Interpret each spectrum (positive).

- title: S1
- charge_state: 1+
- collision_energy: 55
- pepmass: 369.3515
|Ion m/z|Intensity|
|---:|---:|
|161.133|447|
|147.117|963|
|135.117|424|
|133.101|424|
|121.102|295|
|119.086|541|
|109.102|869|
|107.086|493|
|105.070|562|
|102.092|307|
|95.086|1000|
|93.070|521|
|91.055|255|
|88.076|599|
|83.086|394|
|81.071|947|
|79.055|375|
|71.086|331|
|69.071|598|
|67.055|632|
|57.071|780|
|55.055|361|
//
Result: Fragments with one fitting formula: 135.117 C10H15+, 133.101 C10H13+, 121.102 C9H13+, 119.086 C9H11+, 109.102 C8H13+, 107.086 C8H11+, 105.070 C8H9+, 102.092 C5H12NO+, 95.086 C7H11+, 93.070 C7H9+, 91.055 C7H7+, 88.076 C4H10NO+, 83.086 C6H11+, 81.071 C6H9+, 79.055 C6H7+, 71.086 C5H11+, 69.071 C5H9+, 67.055 C5H7+. It comes off at 14.9 min.

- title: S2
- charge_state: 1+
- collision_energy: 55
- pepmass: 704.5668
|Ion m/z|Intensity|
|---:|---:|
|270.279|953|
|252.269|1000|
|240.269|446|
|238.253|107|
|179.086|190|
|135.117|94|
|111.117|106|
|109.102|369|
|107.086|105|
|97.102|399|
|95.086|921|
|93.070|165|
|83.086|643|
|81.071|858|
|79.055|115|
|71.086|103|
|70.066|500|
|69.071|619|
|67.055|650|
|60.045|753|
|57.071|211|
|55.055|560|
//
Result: Fragments with one fitting formula: 111.117 C8H15+, 109.102 C8H13+, 107.086 C8H11+, 97.102 C7H13+, 95.086 C7H11+, 93.070 C7H9+, 83.086 C6H11+, 81.071 C6H9+, 79.055 C6H7+, 71.086 C5H11+, 70.066 C4H8N+, 69.071 C5H9+, 67.055 C5H7+, 60.045 C2H6NO+, 57.071 C4H9+. It comes off at 14.9 min.

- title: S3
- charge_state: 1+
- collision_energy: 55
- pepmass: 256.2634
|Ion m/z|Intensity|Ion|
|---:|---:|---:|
|256.263|527|precursor|
|238.253|131|C16H32N+|
|202.209|336||
|123.117|62|C9H15+|
|109.102|274|C8H13+|
|97.102|142|C7H13+|
|95.086|837|C7H11+|
|88.076|48|C4H10NO+|
|84.081|60|C5H10N+|
|83.086|444|C6H11+|
|81.071|1000|C6H9+|
|79.055|130|C6H7+|
|71.086|126|C5H11+|
|71.050|257|C4H7O+|
|70.066|167|C4H8N+|
|69.071|735|C5H9+|
|67.055|731|C5H7+|
|60.045|211|C2H6NO+|
|57.071|513|C4H9+|
|56.050|188|C3H6N+|
|55.055|686|C4H7+|
|53.003|67||
//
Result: Composition C16H34NO+; not identified further. Confidence 1.00. It comes off at 14.9 min.
Possible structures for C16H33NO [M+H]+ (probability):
2-aminohexadec-3-en-1-ol, CCCCCCCCCCCCC=CC(N)CO: 30%
1-aminohexadecan-2-one, CCCCCCCCCCCCCCC(=O)CN: 14%
none of these: 56%

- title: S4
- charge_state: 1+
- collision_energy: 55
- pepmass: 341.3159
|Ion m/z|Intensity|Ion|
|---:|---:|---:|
|339.118|416||
|326.109|196||
|207.202|122||
|109.102|179|C8H13+|
|97.102|169|C7H13+|
|96.089|135||
|95.086|380|C7H11+|
|93.070|148|C7H9+|
|85.077|569|C4H9N2+|
|84.090|207||
|83.086|403|C6H11+|
|82.074|126||
|81.071|315|C6H9+|
|71.086|393|C5H11+|
|70.074|303||
|69.071|604|C5H9+|
|67.055|381|C5H7+|
|58.074|198||
|57.071|1000|C4H9+|
|57.034|139|C3H5O+|
|56.058|202||
|55.055|453|C4H7+|
//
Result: Tentative composition C20H41N2O2+. The call may need more than this one scan. Confidence 0.61. It comes off at 14.9 min.

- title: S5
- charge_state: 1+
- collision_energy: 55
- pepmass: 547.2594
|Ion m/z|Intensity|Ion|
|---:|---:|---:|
|180.089|68||
|179.086|1000|C14H11+|
|178.078|382|C14H10+•|
|112.076|31||
|86.097|105|C5H12N+|
|69.071|50|C5H9+|
//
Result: Tentative composition C35H35N2O4+. Confidence 0.87. It comes off at 14.9 min.

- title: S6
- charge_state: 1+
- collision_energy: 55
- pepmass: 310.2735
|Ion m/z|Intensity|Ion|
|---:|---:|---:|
|241.274|92||
|240.269|608|C16H34N+|
|223.968|108||
|179.086|1000||
|178.078|557||
|95.086|188|C7H11+|
|93.037|227||
|91.058|99||
|90.948|164||
|86.061|127|C4H8NO+|
|83.086|155|C6H11+|
|81.071|278|C6H9+|
|77.043|178||
|75.027|82||
|72.938|108||
|72.081|133|C4H10N+|
|70.959|89||
|69.071|240|C5H9+|
|67.055|248|C5H7+|
|60.913|85||
|57.071|185|C4H9+|
|55.055|228|C4H7+|
//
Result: Tentative composition C19H36NO2+. A better scan would help confirm this. Confidence 0.72. It comes off at 14.9 min.

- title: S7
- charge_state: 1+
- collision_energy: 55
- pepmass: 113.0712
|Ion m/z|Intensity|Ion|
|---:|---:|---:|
|113.071|301|precursor|
|97.064|97||
|96.081|341||
|96.045|97|C5H6NO+|
|95.061|594|C5H7N2+|
|90.948|179||
|85.077|356|C4H9N2+|
|83.061|170|C4H7N2+|
|79.055|228||
|72.938|411||
|72.082|315||
|71.069|106||
|71.061|299|C3H7N2+|
|70.066|1000|C4H8N+|
|70.029|95|C3H4NO+|
|69.071|226||
|69.045|99|C3H5N2+|
|68.050|247|C4H6N+|
|58.066|125|C3H8N+|
|56.050|133|C3H6N+|
|55.055|111|C4H7+|
|54.035|166|C3H4N+|
//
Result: Tentative composition C5H9N2O+. Confidence 0.80. It comes off at 14.9 min.

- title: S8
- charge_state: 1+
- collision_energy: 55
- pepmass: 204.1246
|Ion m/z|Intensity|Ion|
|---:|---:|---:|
|204.124|384|precursor|
|163.098|590|C8H11N4+|
|162.103|351|C9H12N3+|
|161.082|467|C8H9N4+|
|149.083|358|C7H9N4+|
|149.024|1000||
|146.072|250|C8H8N3+|
|136.087|419|C7H10N3+|
|135.067|288|C6H7N4+|
|134.072|517|C7H8N3+|
|131.974|256||
|122.072|546|C6H8N3+|
|121.029|286||
|120.056|321|C6H6N3+|
|113.964|503||
|110.072|420|C5H8N3+|
|95.061|438|C5H7N2+|
|93.071|254|C7H9+|
|83.061|481|C4H7N2+|
|81.045|310|C4H5N2+|
|72.938|312||
|68.050|313|C4H6N+|
//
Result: Tentative composition C10H14N5+. Confidence 0.59. It comes off at 14.9 min.

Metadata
Organism: Bacteroides fragilis
Mass spectrometer: Thermo Q-Exactive HF
Method: Fmoc-derivatization-LC-HRMS
Strain: ATCC 25285
Material: microbial cells
Time: 24 h
Treatment: 13C-labelled inulin tracer
Sample: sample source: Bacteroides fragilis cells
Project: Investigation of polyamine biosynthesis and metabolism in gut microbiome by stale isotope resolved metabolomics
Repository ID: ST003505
